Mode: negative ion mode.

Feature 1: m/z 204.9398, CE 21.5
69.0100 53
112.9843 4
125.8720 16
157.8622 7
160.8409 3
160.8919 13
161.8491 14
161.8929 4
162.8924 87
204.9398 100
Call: Likely inorganic or metal-containing ion. Estimated probability 0.80. RT 1970 s.

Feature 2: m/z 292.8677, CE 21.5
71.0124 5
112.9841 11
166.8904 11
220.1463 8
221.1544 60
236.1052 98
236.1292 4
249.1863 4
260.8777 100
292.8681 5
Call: Likely inorganic or metal-containing ion. This scan alone may not settle the call. Estimated probability 0.78. The spectrum may be mixed. RT 1969 s.

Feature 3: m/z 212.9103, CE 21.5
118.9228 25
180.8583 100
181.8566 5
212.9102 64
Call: Likely inorganic or metal-containing ion. Estimated probability 0.80. The spectrum may be mixed. RT 1970 s.

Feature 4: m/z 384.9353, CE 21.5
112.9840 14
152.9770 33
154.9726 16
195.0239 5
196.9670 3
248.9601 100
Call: Likely inorganic or metal-containing ion. Estimated probability 0.80. RT 1970 s.

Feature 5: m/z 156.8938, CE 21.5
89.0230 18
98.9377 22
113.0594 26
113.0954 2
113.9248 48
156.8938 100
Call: Likely inorganic or metal-containing ion. Estimated probability 0.80. The spectrum may be mixed. RT 1970 s.

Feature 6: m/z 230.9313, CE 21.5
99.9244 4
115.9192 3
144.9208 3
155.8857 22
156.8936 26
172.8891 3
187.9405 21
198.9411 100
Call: Likely inorganic or metal-containing ion. Estimated probability 0.80. RT 1968 s.

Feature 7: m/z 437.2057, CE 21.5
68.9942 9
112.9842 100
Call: Tentative composition C23H30N2NaO5-. Another ion of the same compound would help confirm this. RT 1969 s.

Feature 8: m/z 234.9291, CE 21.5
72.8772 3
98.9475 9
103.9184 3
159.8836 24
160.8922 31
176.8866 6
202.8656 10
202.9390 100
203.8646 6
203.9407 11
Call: Likely inorganic or metal-containing ion. Estimated probability 0.80. RT 1967 s.

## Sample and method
Species: Solanum lycopersicum
Acquired on: Thermo Q Exactive Plus Orbitrap
Preparation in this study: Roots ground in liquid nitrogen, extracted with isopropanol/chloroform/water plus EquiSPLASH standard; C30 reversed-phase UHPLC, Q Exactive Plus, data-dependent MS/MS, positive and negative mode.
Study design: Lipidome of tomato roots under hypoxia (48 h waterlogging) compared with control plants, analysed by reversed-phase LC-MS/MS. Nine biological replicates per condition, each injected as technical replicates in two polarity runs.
Material: roots
Method: C30 reversed phase, negative mode
Strain: Moneymaker
Extract: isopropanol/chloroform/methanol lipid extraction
Treatment: hypoxia (48 h waterlogging)
Data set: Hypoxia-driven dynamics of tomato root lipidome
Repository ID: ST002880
